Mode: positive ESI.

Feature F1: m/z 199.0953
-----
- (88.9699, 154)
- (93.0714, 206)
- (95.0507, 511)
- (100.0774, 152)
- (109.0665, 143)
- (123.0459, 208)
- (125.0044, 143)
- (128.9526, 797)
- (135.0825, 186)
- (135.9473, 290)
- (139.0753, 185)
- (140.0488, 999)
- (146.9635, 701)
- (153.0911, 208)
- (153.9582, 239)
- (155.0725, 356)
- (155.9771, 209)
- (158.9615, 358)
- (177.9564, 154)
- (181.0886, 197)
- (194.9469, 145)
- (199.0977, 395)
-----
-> Ion formula probably C10H15O4+. This scan alone may not settle the call. Much of the strong signal is not assigned to this ion. Eluted at 1.1 min.

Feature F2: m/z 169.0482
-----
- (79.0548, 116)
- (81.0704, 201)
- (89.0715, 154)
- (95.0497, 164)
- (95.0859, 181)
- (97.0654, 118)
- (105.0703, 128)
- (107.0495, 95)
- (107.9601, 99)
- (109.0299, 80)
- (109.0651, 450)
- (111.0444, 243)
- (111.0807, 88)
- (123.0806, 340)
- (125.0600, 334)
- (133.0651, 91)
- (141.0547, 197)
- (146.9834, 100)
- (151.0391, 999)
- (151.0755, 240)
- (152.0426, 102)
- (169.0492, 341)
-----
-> Ion formula probably C6H10NaO4+. This scan alone may not settle the call. Eluted at 1.1 min.

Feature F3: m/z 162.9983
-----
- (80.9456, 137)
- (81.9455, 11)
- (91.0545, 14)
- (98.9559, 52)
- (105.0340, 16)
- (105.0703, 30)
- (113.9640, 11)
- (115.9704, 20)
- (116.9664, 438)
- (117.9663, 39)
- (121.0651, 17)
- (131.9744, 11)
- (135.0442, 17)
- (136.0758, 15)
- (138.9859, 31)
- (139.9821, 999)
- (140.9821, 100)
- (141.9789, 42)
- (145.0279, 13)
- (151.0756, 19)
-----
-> Likely inorganic or metal-containing ion. Eluted at 1.1 min.

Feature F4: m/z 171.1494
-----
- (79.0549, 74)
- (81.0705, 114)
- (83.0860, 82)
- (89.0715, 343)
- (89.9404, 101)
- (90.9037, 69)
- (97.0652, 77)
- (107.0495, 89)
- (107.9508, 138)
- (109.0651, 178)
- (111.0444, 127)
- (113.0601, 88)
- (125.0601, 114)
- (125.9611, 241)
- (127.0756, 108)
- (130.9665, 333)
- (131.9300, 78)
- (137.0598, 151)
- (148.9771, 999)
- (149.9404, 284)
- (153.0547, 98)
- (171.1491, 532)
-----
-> Ion formula probably C9H19N2O+. The call may need more than this one scan. Much of the strong signal is not assigned to this ion. Eluted at 1.1 min.

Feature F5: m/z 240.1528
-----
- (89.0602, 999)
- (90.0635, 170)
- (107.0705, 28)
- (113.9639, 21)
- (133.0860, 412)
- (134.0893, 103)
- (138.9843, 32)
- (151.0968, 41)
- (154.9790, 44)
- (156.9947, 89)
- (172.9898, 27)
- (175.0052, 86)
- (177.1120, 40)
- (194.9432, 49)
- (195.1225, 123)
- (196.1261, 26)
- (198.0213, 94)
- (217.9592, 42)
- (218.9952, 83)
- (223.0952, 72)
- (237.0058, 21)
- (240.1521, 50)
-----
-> [M+H]+ of C10H22O6, probably pentaethylene glycol, OCCOCCOCCOCCOCCO. Class: Organooxygen compounds. What was isolated is the M+1 isotope of that ion. Eluted at 1.1 min.

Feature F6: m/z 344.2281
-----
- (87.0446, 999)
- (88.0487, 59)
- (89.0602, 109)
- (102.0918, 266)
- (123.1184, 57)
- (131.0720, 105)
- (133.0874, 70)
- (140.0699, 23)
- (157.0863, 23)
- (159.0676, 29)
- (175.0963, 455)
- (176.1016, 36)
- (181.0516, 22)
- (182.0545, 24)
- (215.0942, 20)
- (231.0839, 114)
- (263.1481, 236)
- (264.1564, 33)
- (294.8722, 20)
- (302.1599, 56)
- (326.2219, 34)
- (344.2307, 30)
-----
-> Ion formula probably C14H34NO8+. Another ion of the same compound would help confirm this. Eluted at 1.1 min.
Peak formulas, by exact mass: m/z 87.0446 C4H7O2+; m/z 89.0602 C4H9O2+; m/z 175.0963 C8H15O4+; m/z 263.1481 C12H23O6+ (C2H11NO2 lost); m/z 344.2307 C14H34NO8+ (precursor)

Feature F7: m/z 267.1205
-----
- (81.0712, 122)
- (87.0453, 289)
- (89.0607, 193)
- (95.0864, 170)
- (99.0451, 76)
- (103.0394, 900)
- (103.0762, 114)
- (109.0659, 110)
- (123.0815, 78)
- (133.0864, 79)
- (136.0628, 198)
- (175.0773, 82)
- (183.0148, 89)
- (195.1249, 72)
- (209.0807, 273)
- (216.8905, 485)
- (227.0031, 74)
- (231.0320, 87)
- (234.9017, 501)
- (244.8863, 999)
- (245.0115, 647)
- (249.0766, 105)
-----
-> Small ions: 123.0815 C8H11O+, 109.0659 C7H9O+, 103.0762 C5H11O2+, 103.0394 C4H7O3+, 99.0451 C5H7O2+, 95.0864 C7H11+, 89.0607 C4H9O2+, 87.0453 C4H7O2+. Possible markers: 89.0607 (polyethylene glycol unit). Eluted at 1.2 min.

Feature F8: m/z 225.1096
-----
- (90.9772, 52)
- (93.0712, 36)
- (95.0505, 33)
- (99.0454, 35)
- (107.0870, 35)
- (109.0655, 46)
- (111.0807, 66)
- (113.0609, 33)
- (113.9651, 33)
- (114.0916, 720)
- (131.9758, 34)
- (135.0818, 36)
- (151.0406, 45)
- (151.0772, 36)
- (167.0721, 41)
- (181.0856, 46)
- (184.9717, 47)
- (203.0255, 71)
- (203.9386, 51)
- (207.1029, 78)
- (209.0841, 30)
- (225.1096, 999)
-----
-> Ion formula probably C10H18NaO4+. This scan alone may not settle the call. Eluted at 1.2 min.

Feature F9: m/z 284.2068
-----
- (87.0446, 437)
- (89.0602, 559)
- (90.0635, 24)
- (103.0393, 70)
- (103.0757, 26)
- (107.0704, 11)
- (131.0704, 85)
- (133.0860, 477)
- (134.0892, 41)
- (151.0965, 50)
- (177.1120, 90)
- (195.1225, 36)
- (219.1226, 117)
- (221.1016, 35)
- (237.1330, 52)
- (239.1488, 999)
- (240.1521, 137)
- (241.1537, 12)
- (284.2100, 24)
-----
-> Tentatively 3,6,9,12,15-Pentaoxaheptadecan-1-ol, CCOCCOCCOCCOCCOCCO (C12H26O6, [M+NH4]+). Eluted at 1.2 min.
Ranked candidates for C12H26O6 [M+NH4]+: 3,6,9,12,15-Pentaoxaheptadecan-1-ol, CCOCCOCCOCCOCCOCCO (0.53); other (0.47)
Peak formulas, by exact mass: m/z 87.0446 C4H7O2+; m/z 89.0602 C4H9O2+; m/z 103.0393 C4H7O3+; m/z 131.0704 C6H11O3+; m/z 151.0965 C6H15O4+; m/z 239.1488 C10H23O6+ (C2H7N lost); m/z 284.2100 C12H30NO6+ (precursor)

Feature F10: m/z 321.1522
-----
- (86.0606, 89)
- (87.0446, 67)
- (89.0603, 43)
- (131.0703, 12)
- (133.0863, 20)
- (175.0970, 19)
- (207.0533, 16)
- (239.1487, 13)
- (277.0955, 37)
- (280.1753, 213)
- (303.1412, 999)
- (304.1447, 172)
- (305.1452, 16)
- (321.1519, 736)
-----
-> Losses from the precursor: H2O to 303.1412. Small ions: 87.0446 C4H7O2+, 86.0606 C4H8NO+. Candidate ion formulas, none certain: C13H22N4NaO4+ 0.08. Eluted at 1.2 min.

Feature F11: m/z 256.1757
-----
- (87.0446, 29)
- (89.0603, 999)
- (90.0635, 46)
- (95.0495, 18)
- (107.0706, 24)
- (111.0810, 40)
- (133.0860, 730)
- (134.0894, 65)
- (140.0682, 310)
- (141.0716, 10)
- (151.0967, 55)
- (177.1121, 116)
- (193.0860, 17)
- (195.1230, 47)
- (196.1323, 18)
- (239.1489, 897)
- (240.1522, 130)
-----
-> [M+NH4]+ of C10H22O6, probably pentaethylene glycol, OCCOCCOCCOCCOCCO. Class: Organooxygen compounds. Eluted at 1.2 min.
Ranked candidates for C10H22O6 [M+NH4]+: pentaethylene glycol, OCCOCCOCCOCCOCCO (0.90); other (0.10)
Peak formulas, by exact mass: m/z 89.0603 C4H9O2+; m/z 111.0810 C7H11O+; m/z 151.0967 C6H15O4+; m/z 195.1230 C8H19O5+ (C2H7NO lost); m/z 239.1489 C10H23O6+ (NH3 lost)

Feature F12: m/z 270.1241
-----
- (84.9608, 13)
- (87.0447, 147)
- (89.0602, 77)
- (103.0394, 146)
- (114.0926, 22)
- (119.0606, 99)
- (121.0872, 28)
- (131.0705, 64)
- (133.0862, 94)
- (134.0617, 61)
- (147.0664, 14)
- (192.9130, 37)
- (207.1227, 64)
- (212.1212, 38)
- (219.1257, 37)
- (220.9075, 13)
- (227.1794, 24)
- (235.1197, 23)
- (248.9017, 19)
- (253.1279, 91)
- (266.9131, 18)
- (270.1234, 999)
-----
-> Small ions: 119.0606 C7H7N2+, 114.0926 C6H12NO+, 89.0602 C4H9O2+. Possible markers: 89.0602 (polyethylene glycol unit). Eluted at 1.2 min.

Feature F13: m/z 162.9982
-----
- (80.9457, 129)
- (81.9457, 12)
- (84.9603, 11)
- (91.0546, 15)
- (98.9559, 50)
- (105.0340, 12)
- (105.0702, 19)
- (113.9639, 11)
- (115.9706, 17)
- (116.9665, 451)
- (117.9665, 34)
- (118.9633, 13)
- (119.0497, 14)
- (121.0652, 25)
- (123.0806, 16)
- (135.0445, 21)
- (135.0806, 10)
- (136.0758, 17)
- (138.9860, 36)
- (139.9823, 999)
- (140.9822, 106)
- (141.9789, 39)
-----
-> Likely inorganic or metal-containing ion. Eluted at 1.2 min.

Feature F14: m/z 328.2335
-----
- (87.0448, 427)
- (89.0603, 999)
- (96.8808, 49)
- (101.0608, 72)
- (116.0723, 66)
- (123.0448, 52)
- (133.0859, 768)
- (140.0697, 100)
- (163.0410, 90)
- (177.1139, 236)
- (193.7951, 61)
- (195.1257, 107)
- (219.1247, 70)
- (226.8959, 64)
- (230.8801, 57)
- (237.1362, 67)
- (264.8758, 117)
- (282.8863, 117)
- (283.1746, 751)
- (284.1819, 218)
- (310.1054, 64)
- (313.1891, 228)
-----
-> Ion formula probably C14H34NO7+. Class: Organooxygen compounds. Eluted at 1.2 min.
Peak formulas, by exact mass: m/z 87.0448 C4H7O2+; m/z 89.0603 C4H9O2+; m/z 101.0608 C5H9O2+; m/z 123.0448 C7H7O2+; m/z 195.1257 C11H17NO2+•; m/z 283.1746 C12H27O7+ (C2H7N lost)

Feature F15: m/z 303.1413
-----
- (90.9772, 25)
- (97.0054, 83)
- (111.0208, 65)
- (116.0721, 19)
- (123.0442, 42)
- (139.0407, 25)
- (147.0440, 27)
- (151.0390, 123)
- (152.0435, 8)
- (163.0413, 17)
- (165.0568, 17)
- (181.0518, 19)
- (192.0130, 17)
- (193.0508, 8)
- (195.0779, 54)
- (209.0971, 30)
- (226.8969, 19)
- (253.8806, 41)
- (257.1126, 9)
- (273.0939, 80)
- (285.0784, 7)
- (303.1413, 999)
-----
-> C12H24NaO7+; most likely C12H24O7 as [M+Na]+. No structure assigned. Another ion of the same compound would help confirm this. Eluted at 1.2 min.
Peak formulas, by exact mass: m/z 123.0442 C7H7O2+; m/z 147.0440 C9H7O2+; m/z 151.0390 C8H7O3+; m/z 273.0939 C10H18NaO7+ (C2H6 lost); m/z 303.1413 C12H24NaO7+ (precursor)

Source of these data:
Organism: Homo sapiens
MS platform: Q Exactive
Preparation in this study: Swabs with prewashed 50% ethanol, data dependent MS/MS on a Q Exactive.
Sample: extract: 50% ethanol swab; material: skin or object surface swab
Title: MS Group 4 Person 4.1 through 4.4
